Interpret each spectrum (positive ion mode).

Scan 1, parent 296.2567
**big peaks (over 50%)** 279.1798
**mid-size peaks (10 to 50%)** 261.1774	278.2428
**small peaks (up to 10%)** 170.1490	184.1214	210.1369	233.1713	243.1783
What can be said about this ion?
Tentative composition C18H34NO2+. Another ion of the same compound would help confirm this. Some main peaks are unassigned, so the spectrum may be mixed. It comes off at 6.5 min.

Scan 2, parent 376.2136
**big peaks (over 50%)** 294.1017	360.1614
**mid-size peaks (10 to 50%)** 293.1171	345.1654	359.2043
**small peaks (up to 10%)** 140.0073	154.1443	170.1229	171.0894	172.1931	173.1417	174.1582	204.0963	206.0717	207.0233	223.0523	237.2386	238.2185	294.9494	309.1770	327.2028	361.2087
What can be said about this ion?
Tentative composition C21H31ClN3O+. A better scan would help confirm this. Some main peaks are unassigned, so the spectrum may be mixed. It comes off at 6.9 min.

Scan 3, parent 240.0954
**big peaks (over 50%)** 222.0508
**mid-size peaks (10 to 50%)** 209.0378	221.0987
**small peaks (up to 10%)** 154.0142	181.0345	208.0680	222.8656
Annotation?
Tentative composition C13H17ClNO+. The selected precursor is its M+2 isotope peak. It comes off at 6.2 min.

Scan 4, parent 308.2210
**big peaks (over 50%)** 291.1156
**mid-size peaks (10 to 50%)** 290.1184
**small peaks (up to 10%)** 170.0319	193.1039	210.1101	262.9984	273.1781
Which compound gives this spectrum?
Ion formula C18H30NO3+; adduct and structure open. A better scan would help confirm this. Some main peaks are unassigned, so the spectrum may be mixed. It comes off at 6.9 min.

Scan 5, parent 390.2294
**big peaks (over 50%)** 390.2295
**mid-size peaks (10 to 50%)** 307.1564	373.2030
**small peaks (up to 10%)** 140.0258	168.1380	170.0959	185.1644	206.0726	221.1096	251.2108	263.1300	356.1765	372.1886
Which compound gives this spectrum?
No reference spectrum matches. Formula candidates: C22H33ClN3O+, score 0.57. Top candidate: [M+H]+ of C22H32ClN3O. If C22H33ClN3O+: assigned ions: 373.2030 C22H30ClN2O+, 307.1564 C17H24ClN2O+, 263.1300 C15H20ClN2+, 251.2108 C15H27N2O+, 206.0726 C12H13ClN+, 185.1644 C10H21N2O+, 170.0959 C12H12N+. Mass differences fit NH3 to 373.2030. It comes off at 7.0 min.

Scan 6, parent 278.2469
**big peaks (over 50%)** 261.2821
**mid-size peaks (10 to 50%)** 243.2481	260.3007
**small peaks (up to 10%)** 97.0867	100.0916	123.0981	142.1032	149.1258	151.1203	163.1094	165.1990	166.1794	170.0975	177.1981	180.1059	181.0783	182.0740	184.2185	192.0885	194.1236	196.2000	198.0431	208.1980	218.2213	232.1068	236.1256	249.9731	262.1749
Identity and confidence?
Ion formula C18H32NO+; adduct and structure open. A better scan would help confirm this. Some main peaks are unassigned, so the spectrum may be mixed. It comes off at 6.1 min.

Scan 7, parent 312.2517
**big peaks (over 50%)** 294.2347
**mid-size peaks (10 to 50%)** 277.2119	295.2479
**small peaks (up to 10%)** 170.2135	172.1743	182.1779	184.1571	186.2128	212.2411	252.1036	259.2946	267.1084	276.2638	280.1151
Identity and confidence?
Ion formula C18H34NO3+; adduct and structure open. A better scan would help confirm this. Some main peaks are unassigned, so the spectrum may be mixed. It comes off at 6.7 min.

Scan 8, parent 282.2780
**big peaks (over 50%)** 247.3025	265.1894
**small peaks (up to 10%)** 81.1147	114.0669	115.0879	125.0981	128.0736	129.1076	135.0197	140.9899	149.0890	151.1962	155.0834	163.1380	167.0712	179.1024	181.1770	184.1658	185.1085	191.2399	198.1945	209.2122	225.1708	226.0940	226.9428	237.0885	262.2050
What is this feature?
Tentative composition C18H36NO+. Some main peaks are unassigned, so the spectrum may be mixed. It comes off at 6.7 min.

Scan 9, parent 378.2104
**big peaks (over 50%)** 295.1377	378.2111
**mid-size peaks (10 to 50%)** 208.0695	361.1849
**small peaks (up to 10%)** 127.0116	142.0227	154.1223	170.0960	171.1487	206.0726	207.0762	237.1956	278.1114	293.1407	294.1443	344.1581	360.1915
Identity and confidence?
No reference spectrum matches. Formula candidates: C16H29N5NaO4+, score 0.12. Mass differences fit NH3 to 361.1849. Fragments with one fitting formula: 171.1487 C9H19N2O+, 170.0960 C12H12N+. It comes off at 6.8 min.

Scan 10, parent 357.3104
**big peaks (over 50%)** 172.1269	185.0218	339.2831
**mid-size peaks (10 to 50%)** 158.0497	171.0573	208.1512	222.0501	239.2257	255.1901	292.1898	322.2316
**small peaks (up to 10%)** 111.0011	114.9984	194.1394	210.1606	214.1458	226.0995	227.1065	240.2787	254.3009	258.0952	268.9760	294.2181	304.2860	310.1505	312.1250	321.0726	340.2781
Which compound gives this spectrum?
Tentative composition C20H41N2O3+. A better scan would help confirm this. Some main peaks are unassigned, so the spectrum may be mixed. It comes off at 6.8 min.

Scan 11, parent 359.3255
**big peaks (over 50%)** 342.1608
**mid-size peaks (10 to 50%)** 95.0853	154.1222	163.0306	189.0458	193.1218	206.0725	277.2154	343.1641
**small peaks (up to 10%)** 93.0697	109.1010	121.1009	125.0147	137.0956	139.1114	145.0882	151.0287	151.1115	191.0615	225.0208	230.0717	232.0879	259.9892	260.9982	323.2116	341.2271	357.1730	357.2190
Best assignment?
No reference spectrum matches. Formula: undetermined. Fragments with one fitting formula: 154.1222 C9H16NO+, 151.1115 C10H15O+, 139.1114 C9H15O+, 121.1009 C9H13+, 109.1010 C8H13+, 95.0853 C7H11+, 93.0697 C7H9+. It comes off at 6.4 min.

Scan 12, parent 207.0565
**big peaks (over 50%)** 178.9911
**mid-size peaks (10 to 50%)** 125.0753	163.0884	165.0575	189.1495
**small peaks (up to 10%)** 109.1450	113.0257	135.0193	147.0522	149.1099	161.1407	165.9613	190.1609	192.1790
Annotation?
Ion formula C12H12ClO+; adduct and structure open. A better scan would help confirm this. Some main peaks are unassigned, so the spectrum may be mixed. It comes off at 6.9 min.

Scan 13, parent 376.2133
**big peaks (over 50%)** 376.2143 [C21H31ClN3O+ (precursor)]
**mid-size peaks (10 to 50%)** 293.1409 [C16H22ClN2O+]	359.1877 [C21H28ClN2O+]
**small peaks (up to 10%)** 140.0258	154.1223	170.0960 [C12H12N+]	171.1488 [C9H19N2O+]	206.0727 [C12H13ClN+]	237.1956 [C14H25N2O+]	342.1611
Identity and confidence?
Likely formula C21H30ClN3O ([M+H]+, ion C21H31ClN3O+). It comes off at 7.0 min.

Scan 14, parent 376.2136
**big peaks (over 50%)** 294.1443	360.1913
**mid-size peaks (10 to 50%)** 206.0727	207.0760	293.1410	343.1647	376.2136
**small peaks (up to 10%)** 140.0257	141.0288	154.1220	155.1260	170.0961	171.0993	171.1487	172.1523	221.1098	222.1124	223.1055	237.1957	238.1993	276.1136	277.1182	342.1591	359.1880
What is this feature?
Tentative composition C21H31ClN3O+. A better scan would help confirm this. Some main peaks are unassigned, so the spectrum may be mixed. It comes off at 6.8 min.

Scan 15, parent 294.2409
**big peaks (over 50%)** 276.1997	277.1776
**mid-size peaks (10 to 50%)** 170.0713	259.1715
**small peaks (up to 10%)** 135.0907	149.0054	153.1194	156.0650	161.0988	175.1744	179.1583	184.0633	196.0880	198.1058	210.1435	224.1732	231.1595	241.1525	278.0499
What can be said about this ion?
Tentative composition C18H32NO2+. A better scan would help confirm this. Some main peaks are unassigned, so the spectrum may be mixed. It comes off at 6.5 min.

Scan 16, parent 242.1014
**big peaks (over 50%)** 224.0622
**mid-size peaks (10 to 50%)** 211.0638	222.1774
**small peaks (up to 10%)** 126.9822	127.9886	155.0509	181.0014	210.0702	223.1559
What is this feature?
Tentative composition C11H16NO5+. A better scan would help confirm this. Some main peaks are unassigned, so the spectrum may be mixed. It comes off at 6.5 min.

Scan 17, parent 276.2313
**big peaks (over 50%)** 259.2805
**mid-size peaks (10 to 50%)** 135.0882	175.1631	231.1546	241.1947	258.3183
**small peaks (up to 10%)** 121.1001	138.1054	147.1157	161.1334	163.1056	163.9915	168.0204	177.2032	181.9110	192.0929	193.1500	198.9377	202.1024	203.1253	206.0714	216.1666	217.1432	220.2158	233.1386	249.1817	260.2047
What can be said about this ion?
Ion formula C18H30NO+; adduct and structure open. A better scan would help confirm this. Some main peaks are unassigned, so the spectrum may be mixed. It comes off at 6.1 min.

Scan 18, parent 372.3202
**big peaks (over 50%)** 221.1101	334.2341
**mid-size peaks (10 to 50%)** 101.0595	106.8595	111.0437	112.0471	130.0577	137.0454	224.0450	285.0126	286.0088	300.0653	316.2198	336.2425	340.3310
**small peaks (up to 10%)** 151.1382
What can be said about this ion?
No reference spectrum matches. Formula: undetermined. Fragments with one fitting formula: 137.0454 C5H5N4O+, 111.0437 C6H7O2+, 101.0595 C5H9O2+. It comes off at 6.6 min.

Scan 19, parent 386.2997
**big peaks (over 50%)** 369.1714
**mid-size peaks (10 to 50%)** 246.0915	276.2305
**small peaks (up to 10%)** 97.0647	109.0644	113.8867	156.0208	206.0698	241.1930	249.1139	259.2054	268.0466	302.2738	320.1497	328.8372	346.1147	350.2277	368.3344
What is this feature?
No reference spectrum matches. Formula: undetermined. Fragments with one fitting formula: 109.0644 C7H9O+, 97.0647 C6H9O+. It comes off at 7.0 min.

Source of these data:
Organism or sample type: Mus musculus
Instrument: LTQ Orbitrap Velos
Method: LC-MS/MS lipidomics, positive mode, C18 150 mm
Extract: MPLEx chloroform/methanol, lipid phase
Treatment: mock (PBS)
Strain: C57BL/6J
Time: 6 days
Material: brain cortex
Dataset: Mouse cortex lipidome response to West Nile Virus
